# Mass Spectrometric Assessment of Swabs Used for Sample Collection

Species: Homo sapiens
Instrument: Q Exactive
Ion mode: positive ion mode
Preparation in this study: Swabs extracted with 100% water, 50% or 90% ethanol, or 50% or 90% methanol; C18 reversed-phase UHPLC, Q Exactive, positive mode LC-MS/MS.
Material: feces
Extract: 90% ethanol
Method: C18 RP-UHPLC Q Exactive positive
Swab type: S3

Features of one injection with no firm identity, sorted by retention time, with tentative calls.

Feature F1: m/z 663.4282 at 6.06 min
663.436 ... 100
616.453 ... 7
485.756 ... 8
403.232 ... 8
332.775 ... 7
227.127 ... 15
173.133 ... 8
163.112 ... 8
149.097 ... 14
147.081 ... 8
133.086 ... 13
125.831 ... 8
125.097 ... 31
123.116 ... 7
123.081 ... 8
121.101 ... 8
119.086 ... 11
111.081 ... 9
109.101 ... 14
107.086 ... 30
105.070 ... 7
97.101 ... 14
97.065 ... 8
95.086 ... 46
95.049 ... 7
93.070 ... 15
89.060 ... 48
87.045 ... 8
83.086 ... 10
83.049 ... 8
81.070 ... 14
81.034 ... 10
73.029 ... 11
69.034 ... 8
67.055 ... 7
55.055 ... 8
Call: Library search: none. No formula scored well. By mass alone: 163.112 C11H15O+, 149.097 C10H13O+, 133.086 C6H13O3+, 123.081 C8H11O+, 119.086 C9H11+, 111.081 C7H11O+, 109.101 C8H13+, 107.086 C8H11+, 105.070 C8H9+, 97.101 C7H13+, 97.065 C6H9O+, 95.086 C7H11+, 95.049 C6H7O+, 93.070 C7H9+, 89.060 C4H9O2+, 87.045 C4H7O2+, 83.086 C6H11+, 83.049 C5H7O+, 81.070 C6H9+, 81.034 C5H5O+, 73.029 C3H5O2+, 69.034 C4H5O+, 67.055 C5H7+, 55.055 C4H7+. Possible markers: 133.086 (polyethylene glycol unit), 89.060 (polyethylene glycol unit).

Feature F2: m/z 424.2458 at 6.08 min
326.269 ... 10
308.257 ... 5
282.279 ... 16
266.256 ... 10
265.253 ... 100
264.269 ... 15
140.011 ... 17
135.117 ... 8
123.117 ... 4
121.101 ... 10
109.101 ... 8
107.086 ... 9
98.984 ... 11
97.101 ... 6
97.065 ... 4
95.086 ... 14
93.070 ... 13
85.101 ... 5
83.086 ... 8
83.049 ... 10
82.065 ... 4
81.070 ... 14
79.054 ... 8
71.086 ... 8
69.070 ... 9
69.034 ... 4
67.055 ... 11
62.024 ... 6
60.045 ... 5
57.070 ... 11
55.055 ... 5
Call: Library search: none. Tentative formulas, best first: C19H39NO7P+ (score 0.58, explains 96%). If right, neutral C19H38NO7P, [M+H]+. If C19H39NO7P+: fragment formulas: 326.269 C19H36NO3+, 282.279 C18H36NO+, 265.253 C18H33O+, 264.269 C18H34N+, 140.011 C2H7NO4P+, 135.117 C10H15+, 109.101 C8H13+, 107.086 C8H11+, 98.984 H4O4P+, 97.101 C7H13+, 95.086 C7H11+, 93.070 C7H9+, 85.101 C6H13+, 83.086 C6H11+, 83.049 C5H7O+, 81.070 C6H9+, 79.054 C6H7+, 71.086 C5H11+, 69.070 C5H9+, 69.034 C4H5O+, 67.055 C5H7+, 62.024 CH4NO2+, 60.045 C2H6NO+, 57.070 C4H9+, 55.055 C4H7+. Neutral losses: H3PO4 to 326.269.

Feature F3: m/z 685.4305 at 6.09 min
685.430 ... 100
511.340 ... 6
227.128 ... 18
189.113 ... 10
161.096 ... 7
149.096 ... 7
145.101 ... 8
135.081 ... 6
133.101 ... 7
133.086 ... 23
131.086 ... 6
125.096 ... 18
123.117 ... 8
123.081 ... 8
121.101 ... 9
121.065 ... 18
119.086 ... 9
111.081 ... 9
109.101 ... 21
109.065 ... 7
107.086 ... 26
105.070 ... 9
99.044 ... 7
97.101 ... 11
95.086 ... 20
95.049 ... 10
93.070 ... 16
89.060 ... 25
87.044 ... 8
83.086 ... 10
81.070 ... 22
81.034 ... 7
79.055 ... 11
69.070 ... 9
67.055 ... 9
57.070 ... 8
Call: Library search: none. Tentative formulas, best first: C40H61O9+ (score 0.74, explains 100%). If right, neutral C40H60O9, [M+H]+. If C40H61O9+: peaks explained: 227.128 C12H19O4+, 189.113 C9H17O4+, 161.096 C11H13O+, 149.096 C10H13O+, 145.101 C11H13+, 135.081 C9H11O+, 133.101 C10H13+, 131.086 C10H11+, 123.117 C9H15+, 123.081 C8H11O+, 121.065 C8H9O+, 119.086 C9H11+, 111.081 C7H11O+, 109.101 C8H13+, 109.065 C7H9O+, 107.086 C8H11+, 105.070 C8H9+, 99.044 C5H7O2+, 97.101 C7H13+, 95.086 C7H11+, 95.049 C6H7O+, 93.070 C7H9+, 87.044 C4H7O2+, 83.086 C6H11+, 81.070 C6H9+, 81.034 C5H5O+, 79.055 C6H7+, 69.070 C5H9+, 67.055 C5H7+, 57.070 C4H9+.

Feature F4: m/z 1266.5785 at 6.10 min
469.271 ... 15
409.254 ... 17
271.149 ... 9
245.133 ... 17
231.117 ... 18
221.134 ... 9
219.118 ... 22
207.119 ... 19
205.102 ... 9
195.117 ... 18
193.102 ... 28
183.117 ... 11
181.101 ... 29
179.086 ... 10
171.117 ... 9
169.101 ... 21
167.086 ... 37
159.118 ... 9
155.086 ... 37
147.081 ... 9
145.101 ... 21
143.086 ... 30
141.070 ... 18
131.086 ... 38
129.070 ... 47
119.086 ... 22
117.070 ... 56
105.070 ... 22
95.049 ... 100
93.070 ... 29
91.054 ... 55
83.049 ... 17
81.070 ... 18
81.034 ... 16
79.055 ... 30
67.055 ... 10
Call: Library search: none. No formula scored well. By mass alone: 171.117 C13H15+, 169.101 C13H13+, 155.086 C12H11+, 145.101 C11H13+, 143.086 C11H11+, 141.070 C11H9+, 131.086 C10H11+, 129.070 C10H9+, 119.086 C9H11+, 117.070 C9H9+, 105.070 C8H9+, 95.049 C6H7O+, 93.070 C7H9+, 91.054 C7H7+, 83.049 C5H7O+, 81.070 C6H9+, 81.034 C5H5O+, 79.055 C6H7+, 67.055 C5H7+. Possible markers: 91.054 (benzyl or tropylium).

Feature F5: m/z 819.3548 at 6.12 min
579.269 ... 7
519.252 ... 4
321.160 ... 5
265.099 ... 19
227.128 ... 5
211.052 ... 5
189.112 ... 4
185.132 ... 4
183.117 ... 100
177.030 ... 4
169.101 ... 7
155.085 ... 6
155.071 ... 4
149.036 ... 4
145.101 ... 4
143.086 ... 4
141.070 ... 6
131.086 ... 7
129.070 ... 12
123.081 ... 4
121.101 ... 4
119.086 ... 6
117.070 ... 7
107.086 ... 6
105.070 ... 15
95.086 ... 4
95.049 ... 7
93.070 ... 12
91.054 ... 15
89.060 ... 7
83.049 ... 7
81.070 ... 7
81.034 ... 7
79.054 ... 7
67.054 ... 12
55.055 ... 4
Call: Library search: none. No formula scored well. By mass alone: 169.101 C13H13+, 155.085 C12H11+, 141.070 C11H9+, 131.086 C10H11+, 129.070 C10H9+, 119.086 C9H11+, 117.070 C9H9+, 107.086 C8H11+, 105.070 C8H9+, 95.049 C6H7O+, 93.070 C7H9+, 91.054 C7H7+, 89.060 C4H9O2+, 83.049 C5H7O+, 81.070 C6H9+, 81.034 C5H5O+, 79.054 C6H7+, 67.054 C5H7+. Possible markers: 91.054 (benzyl or tropylium).

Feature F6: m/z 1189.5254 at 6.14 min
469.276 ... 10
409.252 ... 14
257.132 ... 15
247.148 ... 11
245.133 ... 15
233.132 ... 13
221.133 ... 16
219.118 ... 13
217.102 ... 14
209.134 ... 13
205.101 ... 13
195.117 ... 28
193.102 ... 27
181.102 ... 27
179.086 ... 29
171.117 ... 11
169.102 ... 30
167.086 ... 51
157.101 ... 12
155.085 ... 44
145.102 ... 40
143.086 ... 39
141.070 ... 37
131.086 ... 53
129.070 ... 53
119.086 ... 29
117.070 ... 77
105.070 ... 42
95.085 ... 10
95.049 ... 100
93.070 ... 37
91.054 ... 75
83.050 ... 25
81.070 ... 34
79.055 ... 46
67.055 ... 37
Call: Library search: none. No formula scored well. By mass alone: 171.117 C13H15+, 169.102 C13H13+, 157.101 C12H13+, 155.085 C12H11+, 145.102 C11H13+, 143.086 C11H11+, 141.070 C11H9+, 131.086 C10H11+, 129.070 C10H9+, 119.086 C9H11+, 117.070 C9H9+, 105.070 C8H9+, 95.085 C7H11+, 95.049 C6H7O+, 93.070 C7H9+, 91.054 C7H7+, 83.050 C5H7O+, 81.070 C6H9+, 79.055 C6H7+, 67.055 C5H7+. Possible markers: 91.054 (benzyl or tropylium).

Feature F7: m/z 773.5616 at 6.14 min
447.348 ... 3
227.128 ... 3
175.133 ... 11 C9H19O3+
125.096 ... 5
117.091 ... 28 C6H13O2+
115.076 ... 5 C6H11O2+
59.050 ... 100 C3H7O+
57.034 ... 7 C3H5O+
Call: Tentatively CC(O)COC(C)COC(C)COC(C)COC(C)COC(C)COC(C)COC(C)COC(C)COC(C)COC(C)COC(C)COC(C)CO (C39H80O14, [M+H]+). Likely class: Organooxygen compounds.
Possible structures for C39H80O14 [M+H]+ (probability): CC(O)COC(C)COC(C)COC(C)COC(C)COC(C)COC(C)COC(C)COC(C)COC(C)COC(C)COC(C)COC(C)CO, p=0.54; something else, p=0.46

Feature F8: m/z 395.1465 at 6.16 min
395.147 ... 100 C21H24NaO6+ (precursor)
213.113 ... 6 C11H17O4+ (C10H7NaO2 lost)
211.148 ... 2 C16H19+ (C5H5NaO6 lost)
199.149 ... 3 C15H19+ (C6H5NaO6 lost)
195.099 ... 5 C9H16NaO3+
185.133 ... 2 C14H17+
183.117 ... 2 C14H15+
173.133 ... 3 C13H17+
161.132 ... 2 C12H17+
159.117 ... 9 C12H15+
157.101 ... 7 C12H13+
149.097 ... 7 C10H13O+
147.117 ... 7 C11H15+
145.102 ... 6 C11H13+
141.128 ... 3 C9H17O+
133.101 ... 8 C10H13+
131.086 ... 8 C10H11+
127.112 ... 3 C8H15O+
125.096 ... 7
123.117 ... 5 C9H15+
121.101 ... 9
119.086 ... 5 C9H11+
109.101 ... 8 C8H13+
107.086 ... 10 C8H11+
105.070 ... 7 C8H9+
99.044 ... 3 C5H7O2+
97.065 ... 7 C6H9O+
95.086 ... 12 C7H11+
95.049 ... 3 C6H7O+
93.070 ... 10 C7H9+
83.086 ... 7 C6H11+
81.070 ... 13 C6H9+
71.086 ... 6 C5H11+
69.070 ... 6 C5H9+
67.055 ... 7 C5H7+
57.070 ... 12 C4H9+
Call: Likely formula C21H24O6 ([M+Na]+, ion C21H24NaO6+).

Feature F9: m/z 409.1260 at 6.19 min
409.126 ... 100 C21H22NaO7+ (precursor)
405.161 ... 3
403.125 ... 3
387.150 ... 6
383.099 ... 2
236.161 ... 2
199.149 ... 2
173.096 ... 1 C12H13O+
163.112 ... 3 C11H15O+
159.117 ... 4 C12H15+
147.117 ... 3 C11H15+
145.101 ... 3 C11H13+
135.117 ... 2 C10H15+
133.101 ... 2 C10H13+
125.097 ... 1
123.117 ... 2 C9H15+
123.080 ... 1 C8H11O+
121.101 ... 4
119.086 ... 4 C9H11+
109.101 ... 6 C8H13+
109.065 ... 1 C7H9O+
107.086 ... 4 C8H11+
105.070 ... 3 C8H9+
99.081 ... 1 C6H11O+
99.044 ... 1 C5H7O2+
97.101 ... 3 C7H13+
97.065 ... 1 C6H9O+
95.086 ... 7 C7H11+
95.049 ... 1 C6H7O+
93.070 ... 1 C7H9+
83.086 ... 3 C6H11+
81.070 ... 6 C6H9+
71.086 ... 3 C5H11+
69.070 ... 4 C5H9+
67.055 ... 1 C5H7+
57.070 ... 3 C4H9+
Call: Tentative composition C21H22NaO7+.

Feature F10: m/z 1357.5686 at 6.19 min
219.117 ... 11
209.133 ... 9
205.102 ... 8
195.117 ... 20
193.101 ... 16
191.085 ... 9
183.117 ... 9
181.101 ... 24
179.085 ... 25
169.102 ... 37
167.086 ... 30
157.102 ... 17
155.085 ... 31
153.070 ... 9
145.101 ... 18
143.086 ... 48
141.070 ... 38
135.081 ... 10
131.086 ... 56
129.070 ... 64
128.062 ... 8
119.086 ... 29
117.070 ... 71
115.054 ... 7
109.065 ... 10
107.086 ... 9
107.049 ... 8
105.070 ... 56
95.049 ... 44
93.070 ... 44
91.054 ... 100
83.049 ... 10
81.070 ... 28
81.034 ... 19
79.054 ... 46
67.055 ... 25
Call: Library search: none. No formula scored well. By mass alone: 169.102 C13H13+, 157.102 C12H13+, 155.085 C12H11+, 145.101 C11H13+, 143.086 C11H11+, 141.070 C11H9+, 135.081 C9H11O+, 131.086 C10H11+, 129.070 C10H9+, 119.086 C9H11+, 117.070 C9H9+, 115.054 C9H7+, 109.065 C7H9O+, 107.086 C8H11+, 107.049 C7H7O+, 105.070 C8H9+, 95.049 C6H7O+, 93.070 C7H9+, 91.054 C7H7+, 83.049 C5H7O+, 81.070 C6H9+, 81.034 C5H5O+, 79.054 C6H7+, 67.055 C5H7+. Possible markers: 91.054 (benzyl or tropylium).

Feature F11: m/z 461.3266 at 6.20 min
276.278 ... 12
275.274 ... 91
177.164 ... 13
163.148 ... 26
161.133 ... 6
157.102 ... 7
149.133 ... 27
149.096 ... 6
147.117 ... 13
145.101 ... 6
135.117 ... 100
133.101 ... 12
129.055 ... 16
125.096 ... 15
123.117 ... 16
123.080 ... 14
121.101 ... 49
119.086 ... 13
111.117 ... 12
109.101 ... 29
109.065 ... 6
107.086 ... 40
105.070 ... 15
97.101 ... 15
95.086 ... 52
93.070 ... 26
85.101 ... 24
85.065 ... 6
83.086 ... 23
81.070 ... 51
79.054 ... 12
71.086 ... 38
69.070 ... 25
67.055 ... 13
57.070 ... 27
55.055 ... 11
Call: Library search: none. Tentative formulas, best first: C28H45O5+ (score 0.85, explains 100%). If C28H45O5+: fragment formulas: 275.274 C20H35+, 177.164 C13H21+, 163.148 C12H19+, 161.133 C12H17+, 157.102 C12H13+, 149.133 C11H17+, 149.096 C10H13O+, 147.117 C11H15+, 145.101 C11H13+, 135.117 C10H15+, 133.101 C10H13+, 129.055 C6H9O3+, 123.117 C9H15+, 123.080 C8H11O+, 119.086 C9H11+, 111.117 C8H15+, 109.101 C8H13+, 109.065 C7H9O+, 107.086 C8H11+, 105.070 C8H9+, 97.101 C7H13+, 95.086 C7H11+, 93.070 C7H9+, 85.101 C6H13+, 85.065 C5H9O+, 83.086 C6H11+, 81.070 C6H9+, 79.054 C6H7+, 71.086 C5H11+, 69.070 C5H9+, 67.055 C5H7+, 57.070 C4H9+, 55.055 C4H7+.

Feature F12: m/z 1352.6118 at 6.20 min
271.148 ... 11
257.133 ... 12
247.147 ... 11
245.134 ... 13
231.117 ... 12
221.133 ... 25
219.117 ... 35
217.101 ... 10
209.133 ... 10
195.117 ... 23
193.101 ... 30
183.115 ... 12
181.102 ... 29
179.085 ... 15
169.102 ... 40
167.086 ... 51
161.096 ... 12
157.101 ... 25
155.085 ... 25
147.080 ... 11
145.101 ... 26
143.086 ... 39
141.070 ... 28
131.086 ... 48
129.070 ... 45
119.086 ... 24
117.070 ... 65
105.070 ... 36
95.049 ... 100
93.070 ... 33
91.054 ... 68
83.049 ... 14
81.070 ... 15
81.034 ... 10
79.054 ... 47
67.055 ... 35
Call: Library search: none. No formula scored well. By mass alone: 169.102 C13H13+, 167.086 C13H11+, 157.101 C12H13+, 155.085 C12H11+, 145.101 C11H13+, 143.086 C11H11+, 141.070 C11H9+, 131.086 C10H11+, 129.070 C10H9+, 119.086 C9H11+, 117.070 C9H9+, 105.070 C8H9+, 95.049 C6H7O+, 93.070 C7H9+, 91.054 C7H7+, 83.049 C5H7O+, 81.070 C6H9+, 81.034 C5H5O+, 79.054 C6H7+, 67.055 C5H7+. Possible markers: 91.054 (benzyl or tropylium).

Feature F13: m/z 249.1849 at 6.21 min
249.185 ... 100 C16H25O2+ (precursor)
231.211 ... 24
231.175 ... 8 C16H23O+ (H2O lost)
215.023 ... 20
203.179 ... 11 C15H23+ (CH2O2 lost)
203.060 ... 6
197.012 ... 49
193.123 ... 8 C12H17O2+ (C4H8 lost)
189.164 ... 13 C14H21+ (C2H4O2 lost)
179.107 ... 7 C11H15O2+ (C5H10 lost)
163.112 ... 7 C11H15O+ (C5H10O lost)
161.133 ... 9 C12H17+ (C4H8O2 lost)
161.097 ... 12 C11H13O+ (C5H12O lost)
149.133 ... 8 C11H17+ (C5H8O2 lost)
147.117 ... 15 C11H15+ (C5H10O2 lost)
137.000 ... 56
135.117 ... 12 C10H15+ (C6H10O2 lost)
133.101 ... 21 C10H13+ (C6H12O2 lost)
123.117 ... 10 C9H15+ (C7H10O2 lost)
121.101 ... 15
119.086 ... 17 C9H11+ (C7H14O2 lost)
109.101 ... 19 C8H13+ (C8H12O2 lost)
109.005 ... 6
107.086 ... 16 C8H11+ (C8H14O2 lost)
105.070 ... 10 C8H9+ (C8H16O2 lost)
95.086 ... 22 C7H11+ (C9H14O2 lost)
93.070 ... 14 C7H9+ (C9H16O2 lost)
91.054 ... 8 C7H7+ (C9H18O2 lost)
83.086 ... 7 C6H11+ (C10H14O2 lost)
81.070 ... 21 C6H9+ (C10H16O2 lost)
79.054 ... 6 C6H7+ (C10H18O2 lost)
71.086 ... 8 C5H11+ (C11H14O2 lost)
69.070 ... 10 C5H9+ (C11H16O2 lost)
67.054 ... 10 C5H7+ (C11H18O2 lost)
57.070 ... 12 C4H9+ (C12H16O2 lost)
56.965 ... 11
Call: Ion formula C16H25O2+; adduct and structure open.

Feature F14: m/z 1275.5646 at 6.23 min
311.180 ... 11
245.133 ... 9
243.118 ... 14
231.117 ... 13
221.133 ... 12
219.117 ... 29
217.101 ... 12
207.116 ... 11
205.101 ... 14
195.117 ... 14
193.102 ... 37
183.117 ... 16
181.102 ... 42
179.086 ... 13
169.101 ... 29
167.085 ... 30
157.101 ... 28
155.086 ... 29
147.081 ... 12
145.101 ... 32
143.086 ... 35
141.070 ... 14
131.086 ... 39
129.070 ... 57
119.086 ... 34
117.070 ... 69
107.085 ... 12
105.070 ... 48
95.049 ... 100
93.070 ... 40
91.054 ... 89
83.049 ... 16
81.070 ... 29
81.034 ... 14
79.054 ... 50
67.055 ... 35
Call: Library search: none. No formula scored well. By mass alone: 169.101 C13H13+, 157.101 C12H13+, 155.086 C12H11+, 145.101 C11H13+, 143.086 C11H11+, 141.070 C11H9+, 131.086 C10H11+, 129.070 C10H9+, 119.086 C9H11+, 117.070 C9H9+, 107.085 C8H11+, 105.070 C8H9+, 95.049 C6H7O+, 93.070 C7H9+, 91.054 C7H7+, 83.049 C5H7O+, 81.070 C6H9+, 81.034 C5H5O+, 79.054 C6H7+, 67.055 C5H7+. Possible markers: 91.054 (benzyl or tropylium).

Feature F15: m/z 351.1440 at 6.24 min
351.146 ... 4 C18H23O7+ (precursor)
333.278 ... 9
149.060 ... 53 C9H9O2+
121.101 ... 4
113.060 ... 100 C6H9O2+
109.101 ... 4
107.086 ... 3
105.034 ... 22 C7H5O+
95.086 ... 5 C7H11+
95.049 ... 3
93.070 ... 4
81.070 ... 7 C6H9+
69.034 ... 4 C4H5O+
67.055 ... 4
57.070 ... 4 C4H9+
Call: Likely formula C18H22O7 ([M+H]+, ion C18H23O7+). Likely class: Benzene and substituted derivatives.
Possible structures for C18H22O7 [M+H]+ (probability): C=C(C)C(=O)OCCOC(=O)CCOCCOC(=O)c1ccccc1 (in silico), p=0.11; C=C(C)C(=O)OCCOCCOCCOC(=O)C(=O)c1ccccc1, p=0.07; something else, p=0.82

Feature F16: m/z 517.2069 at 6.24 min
459.251 ... 10
193.086 ... 10 C11H13O3+
150.064 ... 5
149.060 ... 100 C9H9O2+
146.982 ... 5
113.060 ... 4 C6H9O2+
105.034 ... 16 C7H5O+
104.107 ... 24
95.086 ... 4
89.060 ... 4 C4H9O2+
86.097 ... 4
81.070 ... 4 C6H9+
Call: Tentative composition C27H33O10+.
Possible structures for C27H32O10 [M+H]+ (probability): O=C(CCCC(=O)OCCOCCOC(=O)c1ccccc1)OCCOCCOC(=O)c1ccccc1 (in silico), p=0.11; something else, p=0.89
